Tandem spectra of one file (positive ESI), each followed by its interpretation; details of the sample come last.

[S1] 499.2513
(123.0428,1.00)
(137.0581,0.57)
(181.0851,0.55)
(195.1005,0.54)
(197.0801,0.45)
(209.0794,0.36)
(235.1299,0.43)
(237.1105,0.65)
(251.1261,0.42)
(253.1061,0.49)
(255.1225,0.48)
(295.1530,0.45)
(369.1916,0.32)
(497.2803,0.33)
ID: No confident match or formula. Retention 390 s.

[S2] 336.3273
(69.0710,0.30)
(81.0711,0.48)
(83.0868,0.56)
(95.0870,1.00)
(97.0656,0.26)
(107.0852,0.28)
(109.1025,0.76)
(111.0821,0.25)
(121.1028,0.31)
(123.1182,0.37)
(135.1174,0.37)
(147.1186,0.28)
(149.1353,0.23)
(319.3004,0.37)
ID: The ion is C22H42NO+. Retention 390 s.
Assigned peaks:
69.0710: C5H9+
81.0711: C6H9+
83.0868: C6H11+
95.0870: C7H11+
97.0656: C6H9O+
107.0852: C8H11+
109.1025: C8H13+
111.0821: C7H11O+
121.1028: C9H13+
123.1182: C9H15+
135.1174: C10H15+
147.1186: C11H15+
319.3004: C22H39O+

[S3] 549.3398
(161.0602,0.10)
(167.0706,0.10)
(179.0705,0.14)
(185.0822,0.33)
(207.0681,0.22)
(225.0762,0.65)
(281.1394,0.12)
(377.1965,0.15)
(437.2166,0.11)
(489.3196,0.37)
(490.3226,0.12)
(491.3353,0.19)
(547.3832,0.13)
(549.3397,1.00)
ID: Precursor loses C2H4O2 to 489.3196. Retention 392 s.

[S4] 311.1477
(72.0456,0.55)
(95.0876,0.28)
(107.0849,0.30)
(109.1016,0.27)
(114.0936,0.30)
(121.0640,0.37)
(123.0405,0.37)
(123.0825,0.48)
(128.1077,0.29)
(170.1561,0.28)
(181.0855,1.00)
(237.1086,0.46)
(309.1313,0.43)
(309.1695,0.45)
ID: Tentative composition C14H24NaO6+. A better scan would help confirm this. Retention 394 s.
Assigned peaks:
95.0876: C7H11+
109.1016: C8H13+
121.0640: C6H10NaO+
123.0825: C8H11O+
181.0855: C8H14NaO3+

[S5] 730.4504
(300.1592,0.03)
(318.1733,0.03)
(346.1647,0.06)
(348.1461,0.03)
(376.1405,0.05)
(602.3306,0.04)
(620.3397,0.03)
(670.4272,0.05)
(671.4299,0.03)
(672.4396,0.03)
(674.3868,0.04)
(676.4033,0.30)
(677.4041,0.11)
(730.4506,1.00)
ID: Precursor loses C4H8 to 674.3868, C2H4O2 to 670.4272. Retention 397 s.

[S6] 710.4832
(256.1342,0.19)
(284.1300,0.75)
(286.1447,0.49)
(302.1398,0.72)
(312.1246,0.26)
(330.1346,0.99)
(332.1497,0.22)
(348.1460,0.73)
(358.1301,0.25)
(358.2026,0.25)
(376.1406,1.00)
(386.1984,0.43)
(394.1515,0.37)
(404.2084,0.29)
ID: Candidate ion formulas, none certain: C39H69NO8P+ (score 0.11, explains 100%). Retention 398 s.

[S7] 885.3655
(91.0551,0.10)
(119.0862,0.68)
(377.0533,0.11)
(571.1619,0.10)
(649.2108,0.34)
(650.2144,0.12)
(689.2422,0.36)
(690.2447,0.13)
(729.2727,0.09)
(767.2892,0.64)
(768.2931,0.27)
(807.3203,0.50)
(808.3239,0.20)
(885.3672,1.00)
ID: Tentatively CC(C)(c1ccccc1)c1ccc(OP2(=O)OCC3(CO2)COP(=O)(Oc2ccc(C(C)(C)c4ccccc4)cc2C(C)(C)c2ccccc2)OC3)c(C(C)(C)c2ccccc2)c1 (C53H58O8P2, [M+H]+). Retention 400 s.
Assigned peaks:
91.0551: C7H7+
119.0862: C9H11+
689.2422: C38H43O8P2+
885.3672: precursor
Ranked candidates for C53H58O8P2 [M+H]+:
CC(C)(c1ccccc1)c1ccc(OP2(=O)OCC3(CO2)COP(=O)(Oc2ccc(C(C)(C)c4ccccc4)cc2C(C)(C)c2ccccc2)OC3)c(C(C)(C)c2ccccc2)c1: 0.54
other: 0.46

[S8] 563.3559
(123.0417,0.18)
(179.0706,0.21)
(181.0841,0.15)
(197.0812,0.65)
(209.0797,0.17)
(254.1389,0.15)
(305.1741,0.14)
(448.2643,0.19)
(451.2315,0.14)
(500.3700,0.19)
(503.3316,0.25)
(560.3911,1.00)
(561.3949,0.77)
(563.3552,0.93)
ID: Tentative composition C30H52NaO8+. Retention 401 s.
Assigned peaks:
181.0841: C8H14NaO3+
305.1741: C16H26NaO4+
451.2315: C22H36NaO8+
563.3552: precursor

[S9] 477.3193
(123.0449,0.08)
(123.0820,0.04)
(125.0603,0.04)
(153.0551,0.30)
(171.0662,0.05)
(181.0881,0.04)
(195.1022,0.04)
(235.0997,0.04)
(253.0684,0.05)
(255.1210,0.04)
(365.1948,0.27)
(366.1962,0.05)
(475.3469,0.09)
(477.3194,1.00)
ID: C26H46NaO6+; most likely C26H46O6 as [M+Na]+. No structure assigned. A better scan would help confirm this. Retention 401 s.
Assigned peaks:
123.0820: C8H11O+
125.0603: C7H9O2+
153.0551: C8H9O3+
171.0662: C8H11O4+
181.0881: C10H13O3+
235.0997: C13H15O4+
255.1210: C11H20NaO5+
365.1948: C18H30NaO6+
477.3194: precursor

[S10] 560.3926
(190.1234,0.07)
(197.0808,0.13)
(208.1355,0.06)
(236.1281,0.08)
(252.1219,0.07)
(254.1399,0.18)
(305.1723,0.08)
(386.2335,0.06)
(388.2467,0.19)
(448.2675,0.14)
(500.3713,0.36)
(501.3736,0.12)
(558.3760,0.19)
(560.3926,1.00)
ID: C31H55NNaO6+; most likely C31H55NO6 as [M+Na]+. No structure assigned. Retention 402 s.
Assigned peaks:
190.1234: C12H16NO+
208.1355: C12H18NO2+
252.1219: C11H19NNaO4+
305.1723: C16H26NaO4+
386.2335: C21H33NNaO4+
388.2467: C21H35NNaO4+
448.2675: C23H39NNaO6+
500.3713: C29H51NNaO4+
560.3926: precursor

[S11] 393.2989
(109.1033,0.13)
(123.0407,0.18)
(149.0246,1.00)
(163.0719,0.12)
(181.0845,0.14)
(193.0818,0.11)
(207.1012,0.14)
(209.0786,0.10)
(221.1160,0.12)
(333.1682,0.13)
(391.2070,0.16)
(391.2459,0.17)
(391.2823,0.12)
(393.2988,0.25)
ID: Tentative composition C22H42NaO4+. A better scan would help confirm this. Retention 408 s.

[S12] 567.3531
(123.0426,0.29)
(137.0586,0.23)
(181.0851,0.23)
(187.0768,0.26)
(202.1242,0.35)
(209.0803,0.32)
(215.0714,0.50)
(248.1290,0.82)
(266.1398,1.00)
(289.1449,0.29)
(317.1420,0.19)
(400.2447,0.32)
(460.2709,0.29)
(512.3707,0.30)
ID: Candidate ion formulas, none certain: C29H52NaO9+ (score 0.12, explains 91%). Retention 408 s.

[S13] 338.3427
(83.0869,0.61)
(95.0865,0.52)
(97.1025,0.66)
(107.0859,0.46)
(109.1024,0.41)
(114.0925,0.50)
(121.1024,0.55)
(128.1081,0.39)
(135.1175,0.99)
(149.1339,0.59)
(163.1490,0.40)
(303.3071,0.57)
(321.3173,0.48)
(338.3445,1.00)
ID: C22H44NO+; most likely C22H43NO as [M+H]+. No structure assigned. Retention 408 s.
Assigned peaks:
83.0869: C6H11+
95.0865: C7H11+
97.1025: C7H13+
107.0859: C8H11+
109.1024: C8H13+
114.0925: C6H12NO+
121.1024: C9H13+
128.1081: C7H14NO+
135.1175: C10H15+
149.1339: C11H17+
163.1490: C12H19+
303.3071: C22H39+
321.3173: C22H41O+
338.3445: precursor

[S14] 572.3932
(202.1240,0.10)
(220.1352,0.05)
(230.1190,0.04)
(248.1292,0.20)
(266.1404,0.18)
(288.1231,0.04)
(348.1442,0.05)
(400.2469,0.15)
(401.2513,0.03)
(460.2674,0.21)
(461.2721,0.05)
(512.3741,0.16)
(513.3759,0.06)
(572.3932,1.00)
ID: Precursor loses C2H4O2 to 512.3741. Retention 409 s.

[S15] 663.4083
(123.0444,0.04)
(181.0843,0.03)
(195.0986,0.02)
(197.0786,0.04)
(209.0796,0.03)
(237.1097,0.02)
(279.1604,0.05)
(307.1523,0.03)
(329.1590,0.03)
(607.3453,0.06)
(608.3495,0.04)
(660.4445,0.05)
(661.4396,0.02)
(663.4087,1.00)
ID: C35H60NaO10+; most likely C35H60O10 as [M+Na]+. No structure assigned. A better scan would help confirm this. Retention 409 s.
Assigned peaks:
181.0843: C8H14NaO3+
197.0786: C8H14NaO4+
237.1097: C11H18NaO4+
329.1590: C14H26NaO7+
607.3453: C31H52NaO10+
663.4087: precursor

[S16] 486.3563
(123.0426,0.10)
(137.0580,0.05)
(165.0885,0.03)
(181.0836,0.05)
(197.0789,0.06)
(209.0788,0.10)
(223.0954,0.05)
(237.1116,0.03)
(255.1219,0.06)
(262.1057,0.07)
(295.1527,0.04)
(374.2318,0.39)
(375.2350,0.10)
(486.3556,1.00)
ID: Candidate ion formulas, none certain: C25H48N3O6+ (score 0.09, explains 85%). Retention 411 s.

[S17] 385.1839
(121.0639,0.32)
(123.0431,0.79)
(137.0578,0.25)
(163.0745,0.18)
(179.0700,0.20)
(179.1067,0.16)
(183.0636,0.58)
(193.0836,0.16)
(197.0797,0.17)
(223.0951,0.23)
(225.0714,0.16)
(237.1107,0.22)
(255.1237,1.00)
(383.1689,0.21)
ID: Tentative composition C17H30NaO8+. Retention 413 s.
Assigned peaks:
121.0639: C6H10NaO+
163.0745: C8H12NaO2+
179.0700: C8H12NaO3+
183.0636: C7H12NaO4+
193.0836: C9H14NaO3+
197.0797: C8H14NaO4+
223.0951: C10H16NaO4+
237.1107: C11H18NaO4+

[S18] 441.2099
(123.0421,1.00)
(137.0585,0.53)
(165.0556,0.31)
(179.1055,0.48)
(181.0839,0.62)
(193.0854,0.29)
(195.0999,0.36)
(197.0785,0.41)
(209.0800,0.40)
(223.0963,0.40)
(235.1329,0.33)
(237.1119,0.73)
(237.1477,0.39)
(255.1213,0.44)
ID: C20H34NaO9+; most likely C20H34O9 as [M+Na]+. No structure assigned. A better scan would help confirm this. Retention 419 s.
Assigned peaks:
165.0556: C9H9O3+
179.1055: C9H16NaO2+
181.0839: C8H14NaO3+
193.0854: C9H14NaO3+
195.0999: C9H16NaO3+
197.0785: C8H14NaO4+
237.1477: C12H22NaO3+
255.1213: C11H20NaO5+

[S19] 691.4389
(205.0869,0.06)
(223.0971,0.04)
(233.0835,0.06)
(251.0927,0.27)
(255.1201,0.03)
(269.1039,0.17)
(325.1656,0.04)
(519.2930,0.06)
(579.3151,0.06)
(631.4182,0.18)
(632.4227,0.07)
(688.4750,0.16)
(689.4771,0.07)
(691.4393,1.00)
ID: C37H64NaO10+; most likely C37H64O10 as [M+Na]+. No structure assigned. Retention 422 s.
Assigned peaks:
205.0869: C12H13O3+
233.0835: C13H13O4+
269.1039: C13H17O6+
519.2930: C27H44NaO8+
579.3151: C29H48NaO10+
631.4182: C35H60NaO8+
691.4393: precursor

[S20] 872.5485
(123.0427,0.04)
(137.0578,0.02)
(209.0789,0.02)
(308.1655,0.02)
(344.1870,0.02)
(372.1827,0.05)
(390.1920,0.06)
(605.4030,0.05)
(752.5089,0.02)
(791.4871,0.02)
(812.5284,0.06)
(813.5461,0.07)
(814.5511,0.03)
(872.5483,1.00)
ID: Precursor loses C2H4O2 to 812.5284. Retention 426 s.

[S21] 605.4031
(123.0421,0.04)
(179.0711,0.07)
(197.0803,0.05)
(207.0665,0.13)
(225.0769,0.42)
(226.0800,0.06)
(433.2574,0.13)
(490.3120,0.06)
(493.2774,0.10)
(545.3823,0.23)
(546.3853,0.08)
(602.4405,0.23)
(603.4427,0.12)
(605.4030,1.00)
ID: Tentative composition C33H58NaO8+. Retention 427 s.
Assigned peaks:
179.0711: C10H11O3+
197.0803: C8H14NaO4+
207.0665: C11H11O4+
225.0769: C11H13O5+
433.2574: C23H38NaO6+
493.2774: C25H42NaO8+
545.3823: C31H54NaO6+
605.4030: precursor

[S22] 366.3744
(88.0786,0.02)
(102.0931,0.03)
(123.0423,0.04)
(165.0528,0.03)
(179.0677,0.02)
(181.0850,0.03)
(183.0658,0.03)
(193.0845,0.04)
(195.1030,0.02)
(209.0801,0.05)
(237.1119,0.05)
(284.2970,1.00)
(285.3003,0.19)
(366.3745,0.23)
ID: Tentatively N-cyclohexyloctadecanamide, CCCCCCCCCCCCCCCCCC(=O)NC1CCCCC1 or a related isomer (C24H47NO, [M+H]+). A better scan would help confirm this. Retention 429 s.
Assigned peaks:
284.2970: C18H38NO+
366.3745: precursor
Ranked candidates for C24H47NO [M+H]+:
N-cyclohexyloctadecanamide, CCCCCCCCCCCCCCCCCC(=O)NC1CCCCC1: 0.68
other: 0.32

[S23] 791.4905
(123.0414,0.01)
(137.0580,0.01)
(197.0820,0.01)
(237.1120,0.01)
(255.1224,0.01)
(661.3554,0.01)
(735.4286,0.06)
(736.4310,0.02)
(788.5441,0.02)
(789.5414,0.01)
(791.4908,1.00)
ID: Tentative composition C42H72NaO12+. A better scan would help confirm this. Retention 431 s.
Assigned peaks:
197.0820: C10H13O4+
255.1224: C11H20NaO5+
661.3554: C34H54NaO11+
735.4286: C38H64NaO12+
791.4908: precursor

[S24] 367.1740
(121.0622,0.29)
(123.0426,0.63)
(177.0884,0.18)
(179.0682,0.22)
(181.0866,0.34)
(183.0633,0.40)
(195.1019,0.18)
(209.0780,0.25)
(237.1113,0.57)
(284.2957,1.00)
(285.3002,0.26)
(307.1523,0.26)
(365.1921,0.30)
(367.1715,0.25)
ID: Tentative composition C17H28NaO7+. This spectrum alone may not be enough to confirm it. Retention 434 s.
Assigned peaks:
121.0622: C6H10NaO+
179.0682: C8H12NaO3+
181.0866: C10H13O3+
183.0633: C7H12NaO4+
237.1113: C11H18NaO4+
307.1523: C15H24NaO5+
367.1715: precursor

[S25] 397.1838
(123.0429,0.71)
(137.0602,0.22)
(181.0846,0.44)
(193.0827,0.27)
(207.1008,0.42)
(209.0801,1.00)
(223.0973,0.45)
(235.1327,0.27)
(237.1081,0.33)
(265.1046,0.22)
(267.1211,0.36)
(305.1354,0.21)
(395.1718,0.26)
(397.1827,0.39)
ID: C18H30NaO8+; most likely C18H30O8 as [M+Na]+. No structure assigned. A better scan would help confirm this. Retention 443 s.
Assigned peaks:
181.0846: C8H14NaO3+
207.1008: C10H16NaO3+
235.1327: C12H20NaO3+
265.1046: C12H18NaO5+
267.1211: C12H20NaO5+
397.1827: precursor

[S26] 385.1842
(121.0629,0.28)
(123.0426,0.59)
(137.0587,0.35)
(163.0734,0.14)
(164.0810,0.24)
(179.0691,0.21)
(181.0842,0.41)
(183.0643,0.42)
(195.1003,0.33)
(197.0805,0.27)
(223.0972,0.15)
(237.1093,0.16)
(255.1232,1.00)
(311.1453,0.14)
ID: Tentative composition C17H30NaO8+. Retention 450 s.
Assigned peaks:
121.0629: C6H10NaO+
163.0734: C8H12NaO2+
179.0691: C8H12NaO3+
181.0842: C8H14NaO3+
183.0643: C7H12NaO4+
195.1003: C9H16NaO3+
197.0805: C8H14NaO4+
223.0972: C10H16NaO4+

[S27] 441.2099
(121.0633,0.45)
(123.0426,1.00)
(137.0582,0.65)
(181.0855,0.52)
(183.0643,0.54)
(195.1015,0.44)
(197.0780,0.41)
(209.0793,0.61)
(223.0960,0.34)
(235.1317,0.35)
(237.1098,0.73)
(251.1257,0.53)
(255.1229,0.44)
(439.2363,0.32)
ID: C20H34NaO9+; most likely C20H34O9 as [M+Na]+. No structure assigned. A better scan would help confirm this. Retention 454 s.
Assigned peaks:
121.0633: C6H10NaO+
181.0855: C8H14NaO3+
183.0643: C7H12NaO4+
223.0960: C10H16NaO4+
235.1317: C12H20NaO3+
237.1098: C11H18NaO4+
251.1257: C12H20NaO4+

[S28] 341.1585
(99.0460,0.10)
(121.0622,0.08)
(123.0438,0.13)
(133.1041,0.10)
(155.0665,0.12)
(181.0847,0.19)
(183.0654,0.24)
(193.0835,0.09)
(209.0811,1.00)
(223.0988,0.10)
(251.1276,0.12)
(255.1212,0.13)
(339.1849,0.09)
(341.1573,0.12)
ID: Tentative composition C15H26NaO7+. This spectrum alone may not be enough to confirm it. Retention 459 s.
Assigned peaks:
99.0460: C5H7O2+
121.0622: C6H10NaO+
181.0847: C8H14NaO3+
193.0835: C9H14NaO3+
223.0988: C12H15O4+
255.1212: C11H20NaO5+
341.1573: precursor

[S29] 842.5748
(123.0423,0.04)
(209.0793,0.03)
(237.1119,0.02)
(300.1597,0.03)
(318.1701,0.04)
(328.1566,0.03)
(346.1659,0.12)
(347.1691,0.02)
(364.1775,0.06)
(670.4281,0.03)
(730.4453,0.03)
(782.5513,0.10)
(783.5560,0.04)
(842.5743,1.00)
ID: Precursor loses C2H4O2 to 782.5513. Retention 464 s.

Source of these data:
Organism: Byssochlamys verrucosa
MS platform: impact HD
Preparation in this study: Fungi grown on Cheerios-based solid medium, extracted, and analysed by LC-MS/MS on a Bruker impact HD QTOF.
Medium: Cheerios-based medium
Material: fungal culture extract
Title: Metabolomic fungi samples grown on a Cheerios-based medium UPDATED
